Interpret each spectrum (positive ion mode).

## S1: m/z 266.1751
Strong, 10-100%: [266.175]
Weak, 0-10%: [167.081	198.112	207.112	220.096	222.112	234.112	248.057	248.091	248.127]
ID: Tentative composition C15H24NO3+. This scan alone may not settle the call. RT = 2.1 min

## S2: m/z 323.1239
Strong, 10-100%: [291.097 [C14H15N2O5+]	305.112 [C15H17N2O5+]	323.123 [C15H19N2O6+ precursor]]
Weak, 0-10%: [166.097	173.092 [C7H13N2O3+]	261.124	263.103	277.118 [C14H17N2O4+]	278.102 [C14H16NO5+]	279.134	287.101 [C15H15N2O4+]	295.129 [C14H19N2O5+]	305.148	306.096 [C15H16NO6+]]
ID: Tentative composition C15H19N2O6+. RT = 2.1 min

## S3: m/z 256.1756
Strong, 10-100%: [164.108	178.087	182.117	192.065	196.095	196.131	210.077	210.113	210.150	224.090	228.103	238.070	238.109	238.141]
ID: Tentative composition C10H26NO6+. This ion alone may not settle the call. RT = 2.1 min

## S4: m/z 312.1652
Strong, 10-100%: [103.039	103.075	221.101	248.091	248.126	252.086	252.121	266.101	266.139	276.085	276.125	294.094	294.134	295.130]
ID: Tentative composition C12H26NO8+. This scan alone may not settle the call. RT = 2.3 min

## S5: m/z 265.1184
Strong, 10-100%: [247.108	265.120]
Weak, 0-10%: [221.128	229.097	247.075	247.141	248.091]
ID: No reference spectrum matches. Formula candidates: C13H17N2O4+, score 0.97. The first would be C13H16N2O4 as [M+H]+. Assuming C13H17N2O4+: fragments: 248.091 C13H14NO4+, 247.108 C13H15N2O3+, 229.097 C13H13N2O2+, 221.128 C12H17N2O2+. Mass differences fit H2O to 247.108, 2 H2O to 229.097. RT = 2.4 min

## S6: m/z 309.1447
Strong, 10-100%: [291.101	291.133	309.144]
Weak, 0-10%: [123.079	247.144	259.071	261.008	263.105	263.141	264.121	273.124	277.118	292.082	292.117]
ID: Ion formula C15H21N2O5+; adduct and structure open. This scan alone may not settle the call. RT = 2.5 min

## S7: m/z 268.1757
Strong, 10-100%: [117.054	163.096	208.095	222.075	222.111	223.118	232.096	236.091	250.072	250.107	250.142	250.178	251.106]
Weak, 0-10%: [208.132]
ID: Ion formula C11H26NO6+; adduct and structure open. This scan alone may not settle the call. RT = 2.5 min

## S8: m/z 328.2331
Strong, 10-100%: [89.059 [C4H9O2+]	133.086 [C6H13O3+]	177.112 [C8H17O4+]	239.148 [C10H23O6+]	283.175 [C12H27O7+]]
Weak, 0-10%: [107.070 [C4H11O3+]	134.089	151.096 [C6H15O4+]	195.122 [C8H19O5+]	284.178]
ID: [M+NH4]+ of C14H30O7; best candidate, uncertain: CCOCCOCCOCCOCCOCCOCCO. RT = 2.6 min.
Chance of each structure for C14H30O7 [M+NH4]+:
CCOCCOCCOCCOCCOCCOCCO (0.63)
none of these (0.37)

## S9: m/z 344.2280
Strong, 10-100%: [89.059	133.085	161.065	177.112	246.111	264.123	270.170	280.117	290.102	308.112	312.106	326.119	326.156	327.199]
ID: [M+NH4]+ of C14H30O8; best candidate, uncertain: heptaethylene glycol, OCCOCCOCCOCCOCCOCCOCCO. RT = 2.6 min

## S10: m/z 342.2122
Strong, 10-100%: [87.044 [C4H7O2+]	89.059 [C4H9O2+]	103.039 [C4H7O3+]	131.070 [C6H11O3+]	133.086 [C6H13O3+]	147.065 [C6H11O4+]	163.096 [C7H15O4+]	175.096 [C8H15O4+]	177.112 [C8H17O4+]	251.149 [C11H23O6+]	269.159 [C11H25O7+]	297.154 [C12H25O8+]]
Weak, 0-10%: [191.091	279.144 [C12H23O7+]]
ID: [M+NH4]+ of C14H28O8; a weak lead is CCOC(=O)COCCOCCOCCOCCOCCO or something close to it. RT = 2.7 min.
Chance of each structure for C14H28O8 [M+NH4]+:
CCOC(=O)COCCOCCOCCOCCOCCO (0.42)
none of these (0.58)

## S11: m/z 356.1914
Strong, 10-100%: [89.059 [C4H9O2+]	101.059 [C5H9O2+]	103.038 [C4H7O3+]	103.075 [C5H11O2+]	133.086 [C6H13O3+]	147.065 [C6H11O4+]	163.096 [C7H15O4+]	191.091 [C8H15O5+]	207.122 [C9H19O5+]	235.117 [C10H19O6+]	265.128 [C11H21O7+]]
Weak, 0-10%: [87.044 [C4H7O2+]	145.085 [C7H13O3+]	338.122]
ID: [M+NH4]+ of C14H26O9; a weak lead is CCOC(=O)COCCOCCOCCOCCOCC(=O)O or something close to it. RT = 2.7 min.
Chance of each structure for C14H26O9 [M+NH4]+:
CCOC(=O)COCCOCCOCCOCCOCC(=O)O (0.38)
none of these (0.62)

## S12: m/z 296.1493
Strong, 10-100%: [250.143 [C14H20NO3+]	296.149 [C15H22NO5+ precursor]]
Weak, 0-10%: [149.096 [C10H13O+]	165.091 [C10H13O2+]	191.106 [C12H15O2+]	192.102 [C11H14NO2+]	208.133 [C12H18NO2+]	232.133 [C14H18NO2+]	238.107 [C12H16NO4+]	250.108	254.138 [C13H20NO4+]	264.085	278.101	278.137 [C15H20NO4+]]
ID: Likely formula C15H21NO5 ([M+H]+, ion C15H22NO5+). RT = 2.9 min

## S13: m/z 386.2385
Strong, 10-100%: [87.044 [C4H7O2+]	89.059 [C4H9O2+]	103.038 [C4H7O3+]	124.076	131.070 [C6H11O3+]	133.085 [C6H13O3+]	147.065 [C6H11O4+]	156.064 [C7H10NO3+]	177.112 [C8H17O4+]	191.091 [C8H15O5+]	336.190	341.179 [C14H29O9+]	368.161	369.142]
ID: Likely formula C16H32O9 ([M+NH4]+, ion C16H36NO9+). RT = 3.0 min.
Chance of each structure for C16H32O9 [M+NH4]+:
CCOC(=O)COCCOCCOCCOCCOCCOCCO (0.14)
none of these (0.86)

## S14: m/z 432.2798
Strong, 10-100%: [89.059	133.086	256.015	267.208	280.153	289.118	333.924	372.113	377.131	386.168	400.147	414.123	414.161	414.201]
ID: Tentative composition C18H42NO10+. This scan alone may not settle the call. RT = 3.1 min

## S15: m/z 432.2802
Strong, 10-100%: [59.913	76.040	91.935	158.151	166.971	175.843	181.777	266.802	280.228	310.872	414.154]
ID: Ion formula C18H42NO10+; adduct and structure open. This scan alone may not settle the call. RT = 3.2 min

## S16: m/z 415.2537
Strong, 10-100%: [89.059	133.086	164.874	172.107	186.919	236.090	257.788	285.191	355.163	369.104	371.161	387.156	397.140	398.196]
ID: Likely Nonaethylene glycol, OCCOCCOCCOCCOCCOCCOCCOCCOCCO (C18H38O10, [M+H]+). RT = 3.2 min

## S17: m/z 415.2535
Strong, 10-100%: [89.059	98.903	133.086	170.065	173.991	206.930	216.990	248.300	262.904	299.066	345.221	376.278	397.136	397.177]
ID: [M+H]+ of C18H38O10; best candidate, uncertain: Nonaethylene glycol, OCCOCCOCCOCCOCCOCCOCCOCCOCCO. RT = 3.2 min

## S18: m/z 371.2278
Strong, 10-100%: [89.059 [C4H9O2+]	133.086 [C6H13O3+]	177.112 [C8H17O4+]]
Weak, 0-10%: [90.063	107.070 [C4H11O3+]	134.089]
ID: [M+H]+ of C16H34O9; best candidate, uncertain: Octaethylene glycol, OCCOCCOCCOCCOCCOCCOCCOCCO. RT = 3.2 min.
Chance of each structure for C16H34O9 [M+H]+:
Octaethylene glycol, OCCOCCOCCOCCOCCOCCOCCOCCO (0.57)
none of these (0.43)

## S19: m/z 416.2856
Strong, 10-100%: [89.059 [C4H9O2+]	90.063	133.086 [C6H13O3+]	134.089	177.111 [C8H17O4+]	178.116	371.156	372.229	399.152]
Weak, 0-10%: [284.177	328.200	371.116	381.138	399.113]
ID: Likely formula C18H38O9 ([M+NH4]+, ion C18H42NO9+). RT = 3.2 min.
Chance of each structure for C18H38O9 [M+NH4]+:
3,6,9,12,15,18,21,24-octaoxahexacosan-1-ol, CCOCCOCCOCCOCCOCCOCCOCCOCCO (0.48)
OCCOCCOCCOCCCCOCCOCCOCCOCCO (0.06)
none of these (0.46)

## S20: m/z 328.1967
Strong, 10-100%: [89.059 [C4H9O2+]	117.054 [C5H9O3+]	133.086 [C6H13O3+]]
Weak, 0-10%: [161.080 [C7H13O4+]	177.112 [C8H17O4+]	311.170 [C13H27O8+]]
ID: Likely COC(=O)COCCOCCOCCOCCOCCO (C13H26O8, [M+NH4]+). RT = 3.4 min.
Chance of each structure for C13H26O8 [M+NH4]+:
COC(=O)COCCOCCOCCOCCOCCO (0.73)
none of these (0.27)

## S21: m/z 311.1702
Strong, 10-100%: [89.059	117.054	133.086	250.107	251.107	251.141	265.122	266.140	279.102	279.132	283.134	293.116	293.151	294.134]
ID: Likely formula C13H26O8 ([M+H]+, ion C13H27O8+). RT = 3.4 min

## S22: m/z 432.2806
Strong, 10-100%: [89.059 [C4H9O2+]	133.085 [C6H13O3+]	177.112 [C8H17O4+]]
Weak, 0-10%: [87.043 [C4H7O2+]	107.070 [C4H11O3+]]
ID: Likely Nonaethylene glycol, OCCOCCOCCOCCOCCOCCOCCOCCOCCO (C18H38O10, [M+NH4]+). RT = 3.4 min.
Chance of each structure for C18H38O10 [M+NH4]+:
Nonaethylene glycol, OCCOCCOCCOCCOCCOCCOCCOCCOCCO (0.87)
none of these (0.13)

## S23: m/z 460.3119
Strong, 10-100%: [89.059 [C4H9O2+]	133.086 [C6H13O3+]	177.112 [C8H17O4+]]
Weak, 0-10%: [87.044 [C4H7O2+]	107.070 [C4H11O3+]	134.089	415.253 [C18H39O10+]]
ID: [M+NH4]+ of C20H42O10; best candidate, uncertain: PEG-10EO, CCOCCOCCOCCOCCOCCOCCOCCOCCOCCO. Class: Organooxygen compounds. RT = 3.5 min.
Chance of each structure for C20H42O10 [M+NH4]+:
PEG-10EO, CCOCCOCCOCCOCCOCCOCCOCCOCCOCCO (0.55)
none of these (0.45)

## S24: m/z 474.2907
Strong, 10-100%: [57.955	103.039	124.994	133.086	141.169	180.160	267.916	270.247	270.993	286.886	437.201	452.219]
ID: Ion formula C20H44NO11+; adduct and structure open. This scan alone may not settle the call. RT = 3.5 min

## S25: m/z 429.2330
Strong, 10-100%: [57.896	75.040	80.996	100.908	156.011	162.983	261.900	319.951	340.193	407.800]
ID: Tentative composition C18H37O11+. This scan alone may not settle the call. RT = 3.5 min

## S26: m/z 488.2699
Strong, 10-100%: [103.039 [C4H7O3+]	133.086 [C6H13O3+]	147.065 [C6H11O4+]]
Weak, 0-10%: [51.999	87.044 [C4H7O2+]	103.075 [C5H11O2+]	191.092 [C8H15O5+]	216.268	235.119	237.903	265.822	297.714	394.211	431.031]
ID: Tentative composition C20H42NO12+. RT = 3.6 min

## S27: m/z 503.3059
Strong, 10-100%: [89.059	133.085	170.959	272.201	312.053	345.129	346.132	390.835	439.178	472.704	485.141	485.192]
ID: Ion formula C22H47O12+; adduct and structure open. RT = 3.6 min

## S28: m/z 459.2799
Strong, 10-100%: [89.059 [C4H9O2+]	133.085 [C6H13O3+]	177.112 [C8H17O4+]]
Weak, 0-10%: [87.044 [C4H7O2+]	90.062	107.070 [C4H11O3+]	134.089]
ID: Likely decaethylene glycol, OCCOCCOCCOCCOCCOCCOCCOCCOCCOCCO (C20H42O11, [M+H]+). RT = 3.7 min.
Chance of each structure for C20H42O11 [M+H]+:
decaethylene glycol, OCCOCCOCCOCCOCCOCCOCCOCCOCCOCCO (0.72)
none of these (0.28)

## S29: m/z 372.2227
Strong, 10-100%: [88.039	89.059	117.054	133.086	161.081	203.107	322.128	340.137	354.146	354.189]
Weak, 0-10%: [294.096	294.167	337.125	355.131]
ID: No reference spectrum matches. Formula candidates: C15H34NO9+, score 0.44. Small ions: 161.081 C7H13O4+, 133.086 C6H13O3+, 117.054 C5H9O3+, 89.059 C4H9O2+, 88.039 C3H6NO2+. RT = 3.7 min

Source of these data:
Source given for the study: environmental samples
MS platform: LTQ Orbitrap Elite
Material: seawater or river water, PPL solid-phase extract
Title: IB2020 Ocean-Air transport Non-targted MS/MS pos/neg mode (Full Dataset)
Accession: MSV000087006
